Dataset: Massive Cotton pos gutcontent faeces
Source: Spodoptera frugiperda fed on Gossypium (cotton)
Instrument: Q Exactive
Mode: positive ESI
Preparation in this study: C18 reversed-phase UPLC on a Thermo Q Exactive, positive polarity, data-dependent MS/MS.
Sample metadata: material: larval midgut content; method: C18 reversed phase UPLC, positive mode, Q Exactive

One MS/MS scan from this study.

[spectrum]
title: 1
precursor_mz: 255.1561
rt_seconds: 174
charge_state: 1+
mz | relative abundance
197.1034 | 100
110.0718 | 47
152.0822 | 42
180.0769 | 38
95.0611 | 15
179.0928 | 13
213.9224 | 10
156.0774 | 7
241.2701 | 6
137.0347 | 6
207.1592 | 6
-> Fragments with one fitting formula: 156.0774 C6H10N3O2+, 152.0822 C7H10N3O+, 110.0718 C5H8N3+. Possible markers: 110.0718 (histidine immonium). Candidate ion formulas, none certain: C10H19N6O2+ (84% of fragment height).
